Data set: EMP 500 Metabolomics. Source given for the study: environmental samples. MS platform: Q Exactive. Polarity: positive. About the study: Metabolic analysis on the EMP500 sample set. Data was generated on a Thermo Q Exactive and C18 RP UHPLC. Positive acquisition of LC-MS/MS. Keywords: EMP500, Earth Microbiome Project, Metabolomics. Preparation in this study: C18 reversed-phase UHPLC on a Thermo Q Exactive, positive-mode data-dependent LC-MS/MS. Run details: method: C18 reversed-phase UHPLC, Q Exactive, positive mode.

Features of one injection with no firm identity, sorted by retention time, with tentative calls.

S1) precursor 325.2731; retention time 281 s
strong (>30%): 67.0546 [C5H7+] 69.0701 [C5H9+] 81.0700 [C6H9+] 95.0855 [C7H11+] 293.2108
medium (5-30%): 71.0858 [C5H11+] 93.0698 [C7H9+] 107.0855 [C8H11+] 109.1012 [C8H13+] 121.1011 [C9H13+]
Annotation?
The ion is C20H37O3+.

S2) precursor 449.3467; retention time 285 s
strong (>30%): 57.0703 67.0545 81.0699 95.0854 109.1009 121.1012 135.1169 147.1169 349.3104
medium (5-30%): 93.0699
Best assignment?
Formula candidates: C24H49O7+, score 0.84. Top candidate: [M+H]+ of C24H48O7. If C24H49O7+: main product ions: 349.3104 C23H41O2+, 147.1169 C11H15+, 135.1169 C10H15+, 121.1012 C9H13+, 109.1009 C8H13+, 95.0854 C7H11+, 93.0699 C7H9+, 81.0699 C6H9+, 67.0545 C5H7+, 57.0703 C4H9+.

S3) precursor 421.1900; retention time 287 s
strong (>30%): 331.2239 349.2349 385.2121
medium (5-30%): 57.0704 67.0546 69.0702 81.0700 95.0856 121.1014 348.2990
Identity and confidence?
Low-mass fragments fit 121.1014 C9H13+, 95.0856 C7H11+, 81.0700 C6H9+, 69.0702 C5H9+, 67.0546 C5H7+, 57.0704 C4H9+.

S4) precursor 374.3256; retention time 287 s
strong (>30%): 67.0546 [C5H7+] 71.0858 [C5H11+] 81.0700 [C6H9+] 95.0854 [C7H11+] 99.0804 [C6H11O+] 109.1010 [C8H13+] 123.1166 [C9H15+] 179.0338 279.2307 [C18H31O2+ loss of C3H13NO2] 307.2618 [C20H35O2+ loss of CH9NO2]
What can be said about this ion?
Likely formula C21H40O4 ([M+NH4]+, ion C21H44NO4+).

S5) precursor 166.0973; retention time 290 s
strong (>30%): 84.9597 124.0869 [C6H10N3+ loss of C2H2O] 166.0972 [C8H12N3O+ precursor]
medium (5-30%): 83.0605 [C4H7N2+ loss of C4H5NO] 102.9702 107.0603 [C6H7N2+ loss of C2H5NO] 120.9808 125.0709 [C6H9N2O+ loss of C2H3N] 125.0821 148.0867 [C8H10N3+ loss of H2O]
Annotation?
Ion formula probably C8H12N3O+.
Chance of each structure for C8H11N3O [M+H]+: N-(4,6-dimethylpyrimidin-2-yl)acetamide, CC(=O)Nc1nc(C)cc(C)n1, p=4% | 1-(4,6-dimethyl-1,3,5-triazin-2-yl)propan-2-one, CC(=O)Cc1nc(C)nc(C)n1, p=3% | N-(2,6-dimethylpyrimidin-4-yl)acetamide, CC(=O)Nc1cc(C)nc(C)n1 (in silico), p=3% | not listed, p=90%

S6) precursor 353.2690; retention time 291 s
strong (>30%): 67.0546 [C5H7+] 81.0700 [C6H9+] 93.0698 [C7H9+] 95.0855 [C7H11+] 107.0855 [C8H11+] 109.1012 [C8H13+] 121.1012 [C9H13+] 135.1163 [C10H15+] 243.2101 [C18H27+] 261.2211 [C18H29O+ loss of C3H8O3]
What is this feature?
A weak lead: MG 18:3, C21H36O4, [M+H]+.

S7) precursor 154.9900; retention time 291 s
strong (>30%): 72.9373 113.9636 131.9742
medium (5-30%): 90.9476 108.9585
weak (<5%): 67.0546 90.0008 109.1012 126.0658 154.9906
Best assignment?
Likely inorganic or metal-containing ion.

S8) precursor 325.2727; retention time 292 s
strong (>30%): 67.0546 [C5H7+] 69.0702 [C5H9+] 81.0700 [C6H9+] 95.0855 [C7H11+] 109.1012 [C8H13+] 123.1167 [C9H15+] 147.1165 [C11H15+] 293.2109
medium (5-30%): 83.0856 [C6H11+] 99.0804 [C6H11O+]
What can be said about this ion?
The ion is C20H37O3+.
